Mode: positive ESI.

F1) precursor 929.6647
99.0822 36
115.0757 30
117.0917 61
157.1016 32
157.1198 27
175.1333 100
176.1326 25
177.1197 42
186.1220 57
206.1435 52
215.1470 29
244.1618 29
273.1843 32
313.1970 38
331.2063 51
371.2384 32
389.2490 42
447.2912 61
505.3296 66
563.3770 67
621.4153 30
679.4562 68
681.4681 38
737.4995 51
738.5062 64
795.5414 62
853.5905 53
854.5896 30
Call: Small ions: 99.0822 C6H11O+. No confident formula. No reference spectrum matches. Eluted at 660 s.

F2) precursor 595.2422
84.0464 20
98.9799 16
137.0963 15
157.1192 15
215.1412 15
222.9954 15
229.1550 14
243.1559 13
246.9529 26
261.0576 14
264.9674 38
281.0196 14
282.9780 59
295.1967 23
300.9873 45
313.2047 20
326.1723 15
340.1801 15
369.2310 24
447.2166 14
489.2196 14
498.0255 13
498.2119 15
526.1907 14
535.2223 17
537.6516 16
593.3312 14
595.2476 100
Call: Precursor loses C2H4O2 to 535.2223. Small ions: 84.0464 C4H6NO+. No confident formula. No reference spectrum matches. Eluted at 392 s.

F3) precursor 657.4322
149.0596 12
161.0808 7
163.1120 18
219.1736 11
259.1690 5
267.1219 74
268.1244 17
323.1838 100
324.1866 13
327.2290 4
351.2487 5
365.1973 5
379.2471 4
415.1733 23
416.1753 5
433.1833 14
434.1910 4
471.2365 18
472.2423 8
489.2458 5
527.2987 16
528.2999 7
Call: [M+H]+ of C39H60O8; best candidate, uncertain: CC(C)(C)c1cc(CCC(=O)OCC(CO)(CO)COC(=O)CCc2cc(C(C)(C)C)c(O)c(C(C)(C)C)c2)cc(C(C)(C)C)c1O. Likely class: Benzene and substituted derivatives. (p = 0.64). Eluted at 495 s.
Chance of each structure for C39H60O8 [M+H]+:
CC(C)(C)c1cc(CCC(=O)OCC(CO)(CO)COC(=O)CCc2cc(C(C)(C)C)c(O)c(C(C)(C)C)c2)cc(C(C)(C)C)c1O: 64%
CC(C)(C)c1cc(CCC(=O)OCC(C)(COC(=O)CCc2cc(C(C)(C)C)c(O)c(C(C)(C)C)c2)C(O)O)cc(C(C)(C)C)c1O: 7%
none of these: 29%
Assigned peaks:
149.0596 C9H9O2+
161.0808 C7H13O4+
163.1120 C11H15O+
219.1736 C15H23O+
259.1690 C17H23O2+
267.1219 C14H19O5+
323.1838 C18H27O5+
327.2290 C22H31O2+
365.1973 C20H29O6+
379.2471 C22H35O5+
415.1733 C23H27O7+
433.1833 C23H29O8+
471.2365 C27H35O7+
489.2458 C27H37O8+
527.2987 C31H43O7+

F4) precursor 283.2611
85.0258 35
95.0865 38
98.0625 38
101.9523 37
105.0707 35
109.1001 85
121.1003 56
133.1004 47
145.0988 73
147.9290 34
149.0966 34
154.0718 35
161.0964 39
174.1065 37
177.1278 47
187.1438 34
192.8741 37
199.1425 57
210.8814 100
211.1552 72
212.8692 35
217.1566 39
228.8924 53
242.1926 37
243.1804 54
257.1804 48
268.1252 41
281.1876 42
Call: Tentative composition C18H35O2+. This scan alone may not settle the call. Some main peaks are unassigned, so the spectrum may be mixed. Eluted at 553 s.

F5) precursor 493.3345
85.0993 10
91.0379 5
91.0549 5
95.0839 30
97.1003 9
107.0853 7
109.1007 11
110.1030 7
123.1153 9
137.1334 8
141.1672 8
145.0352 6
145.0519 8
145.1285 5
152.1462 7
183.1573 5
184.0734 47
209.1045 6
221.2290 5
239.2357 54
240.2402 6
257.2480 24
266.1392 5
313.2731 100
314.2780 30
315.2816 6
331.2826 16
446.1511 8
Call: Precursor loses C6H10O5 to 331.2826, C6H12O6 to 313.2731. Small ions: 137.1334 C10H17+, 97.1003 C7H13+, 91.0379 C3H7O3+. No confident formula. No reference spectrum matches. Eluted at 385 s.

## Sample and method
Source given for the study: environmental samples
MS platform: maXis
Preparation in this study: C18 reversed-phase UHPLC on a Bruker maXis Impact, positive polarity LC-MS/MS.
Setting: cave
Material: bacterial isolate
Dataset: Cave Bacteria Metabolic Profiling
Tags: Cave Bacteria
